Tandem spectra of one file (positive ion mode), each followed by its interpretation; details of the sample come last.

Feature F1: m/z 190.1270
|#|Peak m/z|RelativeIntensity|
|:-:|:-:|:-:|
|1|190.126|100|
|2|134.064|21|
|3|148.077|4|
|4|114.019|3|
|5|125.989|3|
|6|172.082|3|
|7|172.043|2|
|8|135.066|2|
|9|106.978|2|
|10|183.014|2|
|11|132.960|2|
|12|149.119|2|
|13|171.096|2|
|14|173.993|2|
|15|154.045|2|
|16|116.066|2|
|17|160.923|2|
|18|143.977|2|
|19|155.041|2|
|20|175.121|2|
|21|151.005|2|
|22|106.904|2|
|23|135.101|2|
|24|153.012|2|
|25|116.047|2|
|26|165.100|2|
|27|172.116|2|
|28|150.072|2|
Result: Best ion formula, uncertain: C9H20NOS+. tR 325 s.

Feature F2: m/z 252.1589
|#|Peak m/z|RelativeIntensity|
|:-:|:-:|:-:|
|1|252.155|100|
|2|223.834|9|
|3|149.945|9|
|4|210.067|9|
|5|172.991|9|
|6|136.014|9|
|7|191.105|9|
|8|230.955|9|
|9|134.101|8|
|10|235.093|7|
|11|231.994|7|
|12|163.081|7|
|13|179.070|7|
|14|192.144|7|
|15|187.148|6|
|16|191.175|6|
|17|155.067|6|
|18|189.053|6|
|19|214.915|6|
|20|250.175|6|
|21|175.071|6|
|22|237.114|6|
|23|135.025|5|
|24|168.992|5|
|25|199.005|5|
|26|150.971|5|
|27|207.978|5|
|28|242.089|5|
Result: The ion is C12H23NNaO3+. Another ion of the same compound would help confirm this. tR 328 s.

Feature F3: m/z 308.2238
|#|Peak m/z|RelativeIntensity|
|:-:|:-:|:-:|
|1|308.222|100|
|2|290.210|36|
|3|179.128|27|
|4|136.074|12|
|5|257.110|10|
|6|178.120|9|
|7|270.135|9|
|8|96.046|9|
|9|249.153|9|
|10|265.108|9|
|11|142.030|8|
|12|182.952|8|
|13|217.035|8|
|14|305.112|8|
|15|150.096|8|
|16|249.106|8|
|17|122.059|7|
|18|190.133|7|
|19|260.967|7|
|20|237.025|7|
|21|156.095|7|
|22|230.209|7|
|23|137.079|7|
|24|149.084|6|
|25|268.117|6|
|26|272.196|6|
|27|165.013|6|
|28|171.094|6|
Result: Best ion formula, uncertain: C18H30NO3+. tR 328 s.

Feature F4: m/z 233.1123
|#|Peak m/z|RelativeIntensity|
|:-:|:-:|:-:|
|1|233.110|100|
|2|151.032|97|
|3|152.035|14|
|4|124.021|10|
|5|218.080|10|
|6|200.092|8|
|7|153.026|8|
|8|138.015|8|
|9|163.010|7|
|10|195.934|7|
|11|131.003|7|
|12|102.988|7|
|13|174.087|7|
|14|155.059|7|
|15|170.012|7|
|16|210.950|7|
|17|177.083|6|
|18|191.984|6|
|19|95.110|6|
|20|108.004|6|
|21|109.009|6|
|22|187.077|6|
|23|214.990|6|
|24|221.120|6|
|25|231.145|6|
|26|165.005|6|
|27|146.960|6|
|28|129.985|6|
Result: [M+H]+ of C13H16N2S; a weak lead is N-Cyclohexyl-1,3-benzothiazol-2-amine, c1ccc2sc(NC3CCCCC3)nc2c1 or something close to it. Likely class: Benzothiazoles. (p = 0.58). tR 334 s.
Ranked candidates for C13H16N2S [M+H]+: N-Cyclohexyl-1,3-benzothiazol-2-amine, c1ccc2sc(NC3CCCCC3)nc2c1 (0.43); none of these (0.57)
Annotated peaks: 109.009 C6H5S+; 124.021 C6H6NS+; 151.032 C7H7N2S+ (C6H10 lost); 155.059 C10H7N2+ (C3H10S lost); 233.110 precursor

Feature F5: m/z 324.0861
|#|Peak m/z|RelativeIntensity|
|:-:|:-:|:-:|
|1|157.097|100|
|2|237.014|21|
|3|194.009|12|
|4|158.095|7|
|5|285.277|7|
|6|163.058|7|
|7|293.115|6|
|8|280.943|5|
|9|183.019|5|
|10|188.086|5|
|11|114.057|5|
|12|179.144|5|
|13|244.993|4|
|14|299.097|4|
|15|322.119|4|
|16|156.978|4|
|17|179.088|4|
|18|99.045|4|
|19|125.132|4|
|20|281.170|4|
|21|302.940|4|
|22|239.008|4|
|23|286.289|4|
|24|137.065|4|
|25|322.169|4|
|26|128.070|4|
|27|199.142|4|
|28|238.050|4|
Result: Candidate ion formulas, none certain: C10H18N3O7S+ (61% of fragment height). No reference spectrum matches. tR 338 s.

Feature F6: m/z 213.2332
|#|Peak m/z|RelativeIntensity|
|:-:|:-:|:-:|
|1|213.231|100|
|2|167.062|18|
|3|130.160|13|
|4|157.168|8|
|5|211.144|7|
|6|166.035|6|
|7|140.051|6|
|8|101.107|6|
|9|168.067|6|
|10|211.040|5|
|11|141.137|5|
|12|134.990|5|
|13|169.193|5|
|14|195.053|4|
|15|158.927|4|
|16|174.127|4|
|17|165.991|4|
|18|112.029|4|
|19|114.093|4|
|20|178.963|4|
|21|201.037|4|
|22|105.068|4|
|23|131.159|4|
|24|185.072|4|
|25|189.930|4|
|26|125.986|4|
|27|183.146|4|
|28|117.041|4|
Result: Neutral losses: C4H8 to 157.168. By mass alone: 169.193 C12H25+, 141.137 C8H17N2+, 130.160 C8H20N+, 101.107 C5H13N2+. No confident formula. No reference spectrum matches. tR 339 s.

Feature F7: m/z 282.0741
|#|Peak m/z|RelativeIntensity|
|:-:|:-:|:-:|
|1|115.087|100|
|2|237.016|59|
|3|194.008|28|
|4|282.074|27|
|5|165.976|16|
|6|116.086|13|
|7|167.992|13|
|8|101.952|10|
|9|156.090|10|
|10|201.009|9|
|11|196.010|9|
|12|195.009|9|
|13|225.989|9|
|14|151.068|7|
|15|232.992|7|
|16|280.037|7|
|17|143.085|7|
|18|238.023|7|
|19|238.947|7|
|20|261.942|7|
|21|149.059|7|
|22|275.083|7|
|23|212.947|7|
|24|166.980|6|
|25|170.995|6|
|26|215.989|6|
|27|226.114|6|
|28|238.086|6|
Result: Neutral losses: C2H7N to 237.016. By mass alone: 115.087 C5H11N2O+. Candidate ion formulas, none certain: C11H12N3O6+ (57% of fragment height). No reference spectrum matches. tR 350 s.

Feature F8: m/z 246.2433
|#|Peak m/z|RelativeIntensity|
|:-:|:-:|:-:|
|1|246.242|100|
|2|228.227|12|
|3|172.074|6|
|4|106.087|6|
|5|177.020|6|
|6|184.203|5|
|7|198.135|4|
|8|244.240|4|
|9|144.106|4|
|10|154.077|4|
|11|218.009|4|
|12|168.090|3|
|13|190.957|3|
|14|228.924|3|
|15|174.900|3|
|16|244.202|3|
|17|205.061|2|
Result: Best ion formula, uncertain: C14H32NO2+. tR 353 s.

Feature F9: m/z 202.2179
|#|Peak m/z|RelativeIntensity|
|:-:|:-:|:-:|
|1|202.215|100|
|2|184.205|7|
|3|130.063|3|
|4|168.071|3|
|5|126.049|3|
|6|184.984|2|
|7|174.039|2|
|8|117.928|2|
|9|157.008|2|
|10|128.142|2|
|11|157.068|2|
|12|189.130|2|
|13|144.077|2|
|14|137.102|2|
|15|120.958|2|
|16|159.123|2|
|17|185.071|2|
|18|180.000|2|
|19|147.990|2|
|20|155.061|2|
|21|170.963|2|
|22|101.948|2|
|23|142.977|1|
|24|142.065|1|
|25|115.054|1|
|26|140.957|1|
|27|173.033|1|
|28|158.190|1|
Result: Best ion formula, uncertain: C12H28NO+. tR 356 s.

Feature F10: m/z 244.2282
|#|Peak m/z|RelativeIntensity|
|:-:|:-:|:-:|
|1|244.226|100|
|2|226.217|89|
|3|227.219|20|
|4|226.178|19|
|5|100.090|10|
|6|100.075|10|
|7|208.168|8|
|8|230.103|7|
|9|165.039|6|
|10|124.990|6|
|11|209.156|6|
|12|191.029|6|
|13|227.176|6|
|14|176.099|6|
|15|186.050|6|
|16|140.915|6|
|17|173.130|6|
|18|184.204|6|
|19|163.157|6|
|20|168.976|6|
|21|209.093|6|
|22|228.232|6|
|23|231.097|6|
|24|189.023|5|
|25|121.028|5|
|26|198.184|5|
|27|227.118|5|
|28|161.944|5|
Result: Likely formula C14H29NO2 ([M+H]+, ion C14H30NO2+). (p = 0.75). tR 365 s.
Annotated peaks: 100.075 C5H10NO+; 184.204 C12H26N+ (C2H4O2 lost); 198.184 C12H24NO+ (C2H6O lost); 226.217 C14H28NO+ (H2O lost); 244.226 precursor

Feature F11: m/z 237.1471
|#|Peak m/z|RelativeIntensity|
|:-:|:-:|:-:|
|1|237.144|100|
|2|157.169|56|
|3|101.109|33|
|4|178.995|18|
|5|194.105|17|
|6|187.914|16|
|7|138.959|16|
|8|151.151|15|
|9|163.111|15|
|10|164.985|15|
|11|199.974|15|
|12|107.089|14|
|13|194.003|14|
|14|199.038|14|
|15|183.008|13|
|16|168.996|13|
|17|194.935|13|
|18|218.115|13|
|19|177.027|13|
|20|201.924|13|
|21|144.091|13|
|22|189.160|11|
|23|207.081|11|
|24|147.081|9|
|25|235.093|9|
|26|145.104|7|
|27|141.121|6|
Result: By mass alone: 157.169 C9H21N2+, 101.109 C5H13N2+. No confident formula. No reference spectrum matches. tR 373 s.

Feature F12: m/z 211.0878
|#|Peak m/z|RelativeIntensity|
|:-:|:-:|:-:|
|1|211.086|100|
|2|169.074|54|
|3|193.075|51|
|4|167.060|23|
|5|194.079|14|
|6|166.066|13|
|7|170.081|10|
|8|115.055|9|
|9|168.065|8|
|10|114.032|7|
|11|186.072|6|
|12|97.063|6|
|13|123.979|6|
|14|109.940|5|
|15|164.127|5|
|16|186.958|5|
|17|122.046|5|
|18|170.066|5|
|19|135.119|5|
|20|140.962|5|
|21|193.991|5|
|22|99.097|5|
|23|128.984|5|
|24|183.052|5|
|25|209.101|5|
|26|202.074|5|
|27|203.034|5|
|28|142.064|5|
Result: Likely formula C13H10N2O ([M+H]+, ion C13H11N2O+). (p = 0.81). tR 374 s.
Ranked candidates for C13H10N2O [M+H]+: 1-acetyl beta carboline, CC(=O)c1nccc2c1[nH]c1ccccc12 (0.31); none of these (0.69)
Annotated peaks: 115.055 C9H7+ (C4H4N2O lost); 142.064 C10H8N+ (C3H3NO lost); 166.066 C12H8N+ (CH3NO lost); 167.060 C11H7N2+ (C2H4O lost); 169.074 C11H9N2+ (C2H2O lost); 193.075 C13H9N2+ (H2O lost); 211.086 precursor

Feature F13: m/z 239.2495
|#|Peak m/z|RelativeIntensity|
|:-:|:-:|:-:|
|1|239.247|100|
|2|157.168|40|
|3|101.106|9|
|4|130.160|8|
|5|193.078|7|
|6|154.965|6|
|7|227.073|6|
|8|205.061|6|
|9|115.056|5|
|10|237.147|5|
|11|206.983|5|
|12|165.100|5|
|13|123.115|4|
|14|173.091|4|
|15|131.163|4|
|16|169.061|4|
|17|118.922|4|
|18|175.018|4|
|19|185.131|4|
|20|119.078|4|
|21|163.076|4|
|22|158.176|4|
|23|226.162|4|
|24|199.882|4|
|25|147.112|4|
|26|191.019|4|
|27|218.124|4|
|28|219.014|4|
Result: Best ion formula, uncertain: C15H31N2+. tR 377 s.

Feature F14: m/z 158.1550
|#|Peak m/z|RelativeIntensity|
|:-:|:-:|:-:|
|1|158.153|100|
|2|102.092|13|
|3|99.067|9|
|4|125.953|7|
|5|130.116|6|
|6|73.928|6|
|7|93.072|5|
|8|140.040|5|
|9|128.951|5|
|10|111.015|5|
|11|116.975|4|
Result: Best ion formula, uncertain: C9H20NO+. tR 379 s.

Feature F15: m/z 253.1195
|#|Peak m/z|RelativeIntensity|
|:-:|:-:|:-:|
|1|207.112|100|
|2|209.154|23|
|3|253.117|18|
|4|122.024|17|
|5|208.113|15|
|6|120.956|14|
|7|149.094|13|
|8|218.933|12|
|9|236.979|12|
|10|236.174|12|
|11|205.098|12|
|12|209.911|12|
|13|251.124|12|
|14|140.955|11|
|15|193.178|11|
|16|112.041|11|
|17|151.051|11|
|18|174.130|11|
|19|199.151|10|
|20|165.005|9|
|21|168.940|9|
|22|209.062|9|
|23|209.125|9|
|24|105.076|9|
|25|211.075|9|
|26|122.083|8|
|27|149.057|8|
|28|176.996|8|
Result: Likely formula C12H16N2O4 ([M+H]+, ion C12H17N2O4+). tR 384 s.

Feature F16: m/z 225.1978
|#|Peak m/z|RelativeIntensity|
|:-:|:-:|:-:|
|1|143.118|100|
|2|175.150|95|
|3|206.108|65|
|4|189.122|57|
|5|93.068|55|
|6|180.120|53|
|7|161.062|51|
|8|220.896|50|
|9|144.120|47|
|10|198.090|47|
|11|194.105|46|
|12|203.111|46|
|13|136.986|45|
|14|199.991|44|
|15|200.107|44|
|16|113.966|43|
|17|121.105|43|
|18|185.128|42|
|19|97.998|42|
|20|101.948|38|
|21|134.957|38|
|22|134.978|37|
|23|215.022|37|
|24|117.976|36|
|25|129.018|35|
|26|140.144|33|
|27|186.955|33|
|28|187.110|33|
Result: Best ion formula, uncertain: C13H25N2O+. A better scan would help confirm this. tR 401 s.

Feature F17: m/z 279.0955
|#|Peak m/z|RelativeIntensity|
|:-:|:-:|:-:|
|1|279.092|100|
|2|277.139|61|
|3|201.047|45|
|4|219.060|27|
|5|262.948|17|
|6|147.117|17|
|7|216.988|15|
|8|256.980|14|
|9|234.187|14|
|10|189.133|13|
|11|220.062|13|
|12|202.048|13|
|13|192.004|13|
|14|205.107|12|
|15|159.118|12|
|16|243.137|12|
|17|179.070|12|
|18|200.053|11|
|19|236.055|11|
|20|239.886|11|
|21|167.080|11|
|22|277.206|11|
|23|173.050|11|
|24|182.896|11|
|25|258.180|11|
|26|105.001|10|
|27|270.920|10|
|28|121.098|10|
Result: Best ion formula, uncertain: C18H16OP+. Some main peaks are unassigned, so the spectrum may be mixed. tR 402 s.

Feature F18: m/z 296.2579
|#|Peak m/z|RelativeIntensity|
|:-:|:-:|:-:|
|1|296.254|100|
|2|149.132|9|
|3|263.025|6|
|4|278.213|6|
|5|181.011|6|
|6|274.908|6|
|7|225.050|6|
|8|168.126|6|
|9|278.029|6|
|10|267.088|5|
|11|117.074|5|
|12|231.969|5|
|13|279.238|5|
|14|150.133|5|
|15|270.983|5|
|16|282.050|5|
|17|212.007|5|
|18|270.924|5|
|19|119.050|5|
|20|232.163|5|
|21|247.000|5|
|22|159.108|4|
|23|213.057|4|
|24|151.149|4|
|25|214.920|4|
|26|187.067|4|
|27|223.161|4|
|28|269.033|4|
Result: Best ion formula, uncertain: C18H34NO2+. This spectrum alone may not be enough to confirm it. tR 422 s.

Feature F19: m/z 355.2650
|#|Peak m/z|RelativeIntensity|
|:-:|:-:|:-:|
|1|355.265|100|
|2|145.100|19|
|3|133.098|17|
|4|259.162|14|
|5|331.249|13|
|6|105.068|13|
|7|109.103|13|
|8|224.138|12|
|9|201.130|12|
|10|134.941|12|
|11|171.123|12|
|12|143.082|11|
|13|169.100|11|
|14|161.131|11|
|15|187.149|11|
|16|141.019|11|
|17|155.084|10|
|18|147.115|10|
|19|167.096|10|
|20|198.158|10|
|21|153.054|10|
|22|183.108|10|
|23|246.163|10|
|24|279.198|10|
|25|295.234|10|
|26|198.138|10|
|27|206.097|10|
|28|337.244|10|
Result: Best ion formula, uncertain: C24H35O2+. tR 424 s.

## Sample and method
Source given for the study: mixed oral bacterial isolates
Acquired on: maXis
This injection: material: biofilm extract
Project: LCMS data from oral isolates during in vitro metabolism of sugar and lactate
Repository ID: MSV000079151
